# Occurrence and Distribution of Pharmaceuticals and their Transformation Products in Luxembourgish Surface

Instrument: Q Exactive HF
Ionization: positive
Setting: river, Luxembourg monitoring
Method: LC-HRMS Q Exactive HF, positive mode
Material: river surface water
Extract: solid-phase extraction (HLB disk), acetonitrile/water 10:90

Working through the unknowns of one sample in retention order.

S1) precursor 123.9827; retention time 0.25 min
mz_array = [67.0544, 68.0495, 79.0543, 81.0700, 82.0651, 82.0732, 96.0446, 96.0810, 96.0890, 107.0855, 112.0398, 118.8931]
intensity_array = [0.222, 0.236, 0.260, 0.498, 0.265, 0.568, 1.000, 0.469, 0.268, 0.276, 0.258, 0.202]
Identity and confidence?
Unassigned.

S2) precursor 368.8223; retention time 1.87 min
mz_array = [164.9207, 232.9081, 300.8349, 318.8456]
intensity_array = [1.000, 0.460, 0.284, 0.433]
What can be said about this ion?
Reads as inorganic or metal-containing ion.

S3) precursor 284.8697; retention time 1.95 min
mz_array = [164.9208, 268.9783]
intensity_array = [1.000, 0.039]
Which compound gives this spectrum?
Reads as inorganic or metal-containing ion.

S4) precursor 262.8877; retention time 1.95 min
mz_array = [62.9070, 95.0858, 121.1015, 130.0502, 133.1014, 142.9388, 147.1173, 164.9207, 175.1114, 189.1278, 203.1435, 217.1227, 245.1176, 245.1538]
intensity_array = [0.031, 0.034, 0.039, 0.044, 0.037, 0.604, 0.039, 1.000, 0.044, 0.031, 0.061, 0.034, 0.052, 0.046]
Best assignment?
Reads as inorganic or metal-containing ion.

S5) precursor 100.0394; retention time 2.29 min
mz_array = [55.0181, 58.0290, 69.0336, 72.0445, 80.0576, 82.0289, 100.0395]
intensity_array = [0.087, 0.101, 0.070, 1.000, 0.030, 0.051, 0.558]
annotation = ["C3H3O+ (CH3NO lost)", "C2H4NO+ (C2H2O lost)", "", "C3H6NO+ (CO lost)", "", "C4H4NO+ (H2O lost)", "precursor"]
Which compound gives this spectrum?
Tentatively Succinimide, O=C1CCC(=O)N1 (C4H5NO2, [M+H]+).
Ranked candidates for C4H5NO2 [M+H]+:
  Succinimide, O=C1CCC(=O)N1 (53%)
  5-iminooxolan-2-one, N=C1CCC(=O)O1 (12%)
  something else (35%)

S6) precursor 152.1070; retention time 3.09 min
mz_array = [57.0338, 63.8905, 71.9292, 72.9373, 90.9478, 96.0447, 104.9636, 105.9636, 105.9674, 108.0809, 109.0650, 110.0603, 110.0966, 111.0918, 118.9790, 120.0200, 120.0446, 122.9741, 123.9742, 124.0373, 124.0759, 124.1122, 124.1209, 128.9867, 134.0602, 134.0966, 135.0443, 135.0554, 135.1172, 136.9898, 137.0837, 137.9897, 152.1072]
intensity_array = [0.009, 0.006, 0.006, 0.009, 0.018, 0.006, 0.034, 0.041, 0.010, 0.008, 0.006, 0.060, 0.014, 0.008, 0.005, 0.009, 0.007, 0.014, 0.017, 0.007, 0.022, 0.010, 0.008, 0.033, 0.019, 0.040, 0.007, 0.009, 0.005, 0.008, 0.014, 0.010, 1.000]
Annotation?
C9H14NO+; most likely C9H13NO as [M+H]+. No structure assigned.

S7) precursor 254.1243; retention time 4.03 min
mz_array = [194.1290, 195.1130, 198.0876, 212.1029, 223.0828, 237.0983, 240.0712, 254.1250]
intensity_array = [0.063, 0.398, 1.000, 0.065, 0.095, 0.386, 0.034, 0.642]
annotation = ["", "", "C8H12N3O3+ (C2H4N2 lost)", "C9H14N3O3+ (CH2N2 lost)", "C9H11N4O3+ (CH5N lost)", "C10H13N4O3+ (NH3 lost)", "", "precursor"]
Which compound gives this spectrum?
C10H16N5O3+; most likely C10H15N5O3 as [M+H]+. No structure assigned.

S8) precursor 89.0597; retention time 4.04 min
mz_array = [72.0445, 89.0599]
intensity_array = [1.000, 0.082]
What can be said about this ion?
Ion formula probably C4H9O2+. May be an in-source fragment. Much of the strong signal is not assigned to this ion.

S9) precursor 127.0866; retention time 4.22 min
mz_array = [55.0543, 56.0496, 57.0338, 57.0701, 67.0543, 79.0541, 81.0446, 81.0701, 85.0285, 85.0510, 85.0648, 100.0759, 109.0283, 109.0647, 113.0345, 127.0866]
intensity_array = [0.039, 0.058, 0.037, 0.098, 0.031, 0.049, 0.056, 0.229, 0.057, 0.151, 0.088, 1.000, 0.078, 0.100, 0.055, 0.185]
annotation = ["", "C3H6N+ (C3H5NO lost)", "", "C4H9+ (C2H2N2O lost)", "", "", "C4H5N2+ (C2H6O lost)", "", "", "", "C5H9O+ (CH2N2 lost)", "C5H10NO+ (HCN lost)", "", "", "", "precursor"]
Best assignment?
C6H11N2O+; most likely C6H10N2O as [M+H]+. No structure assigned.
Ranked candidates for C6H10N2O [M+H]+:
  4-Morpholineacetonitrile, N#CCN1CCOCC1 (40%)
  something else (60%)

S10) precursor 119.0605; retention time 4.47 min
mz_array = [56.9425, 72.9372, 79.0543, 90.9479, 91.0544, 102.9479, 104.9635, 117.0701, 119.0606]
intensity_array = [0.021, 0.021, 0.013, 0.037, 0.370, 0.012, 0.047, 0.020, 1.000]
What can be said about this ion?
C7H7N2+; most likely C7H6N2 as [M+H]+. No structure assigned.

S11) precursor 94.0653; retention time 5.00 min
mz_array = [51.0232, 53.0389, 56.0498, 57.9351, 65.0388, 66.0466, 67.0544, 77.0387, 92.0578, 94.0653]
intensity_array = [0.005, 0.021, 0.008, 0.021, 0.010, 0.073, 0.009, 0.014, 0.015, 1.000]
annotation = ["C4H3+ (C2H5N lost)", "C4H5+ (C2H3N lost)", "C3H6N+ (C3H2 lost)", "", "C5H5+ (CH3N lost)", "", "C5H7+ (HCN lost)", "C6H5+ (NH3 lost)", "", "precursor"]
What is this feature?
Likely Aniline, Nc1ccccc1 or a close isomer (C6H7N, [M+H]+).
Ranked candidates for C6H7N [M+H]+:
  Aniline, Nc1ccccc1 (43%)
  something else (57%)

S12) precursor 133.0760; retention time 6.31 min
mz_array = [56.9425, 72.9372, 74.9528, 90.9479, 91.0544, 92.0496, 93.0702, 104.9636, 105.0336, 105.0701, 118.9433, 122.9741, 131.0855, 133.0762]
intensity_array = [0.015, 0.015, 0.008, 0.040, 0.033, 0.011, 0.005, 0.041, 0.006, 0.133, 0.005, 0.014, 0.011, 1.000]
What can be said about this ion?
The ion is C8H9N2+.

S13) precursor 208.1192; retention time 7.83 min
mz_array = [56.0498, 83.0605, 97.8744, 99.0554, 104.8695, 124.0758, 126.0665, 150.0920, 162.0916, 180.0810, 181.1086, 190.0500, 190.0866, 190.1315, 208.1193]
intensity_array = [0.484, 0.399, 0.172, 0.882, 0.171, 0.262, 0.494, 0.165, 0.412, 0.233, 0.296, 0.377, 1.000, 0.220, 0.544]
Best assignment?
Losses from the precursor: HCN to 181.1086. By mass alone: 126.0665 C5H8N3O+, 99.0554 C4H7N2O+, 83.0605 C4H7N2+, 56.0498 C3H6N+.

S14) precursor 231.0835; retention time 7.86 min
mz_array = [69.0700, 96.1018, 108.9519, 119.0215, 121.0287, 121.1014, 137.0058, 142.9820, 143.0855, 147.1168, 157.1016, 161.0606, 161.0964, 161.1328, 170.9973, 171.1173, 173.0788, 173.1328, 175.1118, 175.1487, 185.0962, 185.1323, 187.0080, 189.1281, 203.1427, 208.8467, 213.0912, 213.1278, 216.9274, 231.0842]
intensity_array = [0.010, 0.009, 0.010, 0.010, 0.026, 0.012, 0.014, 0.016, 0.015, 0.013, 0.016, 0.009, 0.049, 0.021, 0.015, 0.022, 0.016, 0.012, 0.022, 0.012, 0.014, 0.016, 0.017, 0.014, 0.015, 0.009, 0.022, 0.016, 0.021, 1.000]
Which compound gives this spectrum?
By mass alone: 171.1173 C13H15+, 157.1016 C12H13+, 143.0855 C11H11+, 69.0700 C5H9+.

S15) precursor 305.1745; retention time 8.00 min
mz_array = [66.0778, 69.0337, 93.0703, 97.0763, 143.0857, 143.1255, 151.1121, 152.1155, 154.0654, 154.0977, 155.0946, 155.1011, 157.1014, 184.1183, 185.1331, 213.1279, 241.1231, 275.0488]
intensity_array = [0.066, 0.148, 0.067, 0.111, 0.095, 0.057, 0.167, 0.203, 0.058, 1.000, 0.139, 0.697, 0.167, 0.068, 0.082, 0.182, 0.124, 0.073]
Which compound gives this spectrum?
By mass alone: 157.1014 C12H13+, 154.0977 C7H12N3O+, 151.1121 C10H15O+, 143.0857 C11H11+, 97.0763 C5H9N2+, 93.0703 C7H9+, 69.0337 C4H5O+.
